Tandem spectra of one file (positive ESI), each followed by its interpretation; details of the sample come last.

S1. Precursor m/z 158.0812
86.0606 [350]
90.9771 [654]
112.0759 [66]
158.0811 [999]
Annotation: Ion formula C7H12NO3+; adduct and structure open. Eluted at 7.8 min.

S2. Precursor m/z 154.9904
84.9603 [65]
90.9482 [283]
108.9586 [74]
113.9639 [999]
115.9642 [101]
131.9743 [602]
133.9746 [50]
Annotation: Likely inorganic or metal-containing ion. Estimated probability 0.80. Eluted at 7.8 min.

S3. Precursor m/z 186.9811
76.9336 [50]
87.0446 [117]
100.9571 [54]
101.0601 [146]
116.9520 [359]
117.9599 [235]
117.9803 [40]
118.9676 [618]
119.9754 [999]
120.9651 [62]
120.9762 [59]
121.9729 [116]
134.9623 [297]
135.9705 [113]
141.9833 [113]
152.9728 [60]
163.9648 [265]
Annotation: Likely inorganic or metal-containing ion. Estimated probability 0.80. Eluted at 7.8 min.

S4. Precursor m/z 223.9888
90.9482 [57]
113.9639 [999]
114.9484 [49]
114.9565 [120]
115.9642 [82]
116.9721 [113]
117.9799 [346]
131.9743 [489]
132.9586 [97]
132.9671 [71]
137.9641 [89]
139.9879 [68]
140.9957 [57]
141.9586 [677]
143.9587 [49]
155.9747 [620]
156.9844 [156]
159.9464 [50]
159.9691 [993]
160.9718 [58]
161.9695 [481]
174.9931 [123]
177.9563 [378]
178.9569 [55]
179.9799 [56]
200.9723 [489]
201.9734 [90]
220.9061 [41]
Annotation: Likely inorganic or metal-containing ion. Estimated probability 0.80. Eluted at 7.8 min.

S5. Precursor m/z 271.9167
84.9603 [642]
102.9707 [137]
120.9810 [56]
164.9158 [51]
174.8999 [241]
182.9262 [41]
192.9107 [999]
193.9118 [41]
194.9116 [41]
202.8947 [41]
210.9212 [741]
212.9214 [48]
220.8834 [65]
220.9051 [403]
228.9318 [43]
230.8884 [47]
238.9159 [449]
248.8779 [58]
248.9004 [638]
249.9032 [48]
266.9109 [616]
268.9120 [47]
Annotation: Likely inorganic or metal-containing ion. Estimated probability 0.80. Eluted at 7.8 min.

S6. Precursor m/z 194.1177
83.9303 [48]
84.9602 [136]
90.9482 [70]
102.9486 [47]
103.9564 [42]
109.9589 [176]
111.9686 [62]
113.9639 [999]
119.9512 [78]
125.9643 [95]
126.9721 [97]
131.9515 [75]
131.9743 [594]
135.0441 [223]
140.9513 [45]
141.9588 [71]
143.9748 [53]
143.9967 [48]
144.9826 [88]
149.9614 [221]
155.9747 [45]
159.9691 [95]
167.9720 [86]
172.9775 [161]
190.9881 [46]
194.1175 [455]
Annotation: Ion formula probably C11H16NO2+. Much of the strong signal is not assigned to this ion. Eluted at 7.9 min.

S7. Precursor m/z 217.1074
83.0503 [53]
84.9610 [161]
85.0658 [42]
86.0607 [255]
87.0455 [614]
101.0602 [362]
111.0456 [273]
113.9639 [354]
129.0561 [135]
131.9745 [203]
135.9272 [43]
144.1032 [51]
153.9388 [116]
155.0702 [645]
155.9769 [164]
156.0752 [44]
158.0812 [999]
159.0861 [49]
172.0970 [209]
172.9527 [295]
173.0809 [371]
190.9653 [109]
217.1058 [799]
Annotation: Small ions: 101.0602 C5H9O2+, 86.0607 C4H8NO+. No confident formula. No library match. Eluted at 7.9 min.

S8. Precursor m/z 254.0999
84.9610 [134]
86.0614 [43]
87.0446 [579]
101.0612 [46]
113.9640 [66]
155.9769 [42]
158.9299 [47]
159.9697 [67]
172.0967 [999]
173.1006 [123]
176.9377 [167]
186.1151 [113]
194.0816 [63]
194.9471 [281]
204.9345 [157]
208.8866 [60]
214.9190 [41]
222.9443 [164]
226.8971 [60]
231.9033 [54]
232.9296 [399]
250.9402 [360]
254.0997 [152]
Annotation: [M+Na]+ of C10H17NO5; best candidate, uncertain: 2-[acetyl(2-acetyloxyethyl)amino]ethyl acetate, CC(=O)OCCN(CCOC(C)=O)C(C)=O. Eluted at 7.9 min.

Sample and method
Organism: Zea mays
Acquired on: Q-Exactive
Study design: Untargeted LC-MS/MS metabolomics of maize plants, with healthy and infected groups and a set of tissue-type samples. The design appears to compare healthy with infected plants.
Method: Q-Exactive LC-MS/MS
Health: healthy
Study: 3D-Maize I
MassIVE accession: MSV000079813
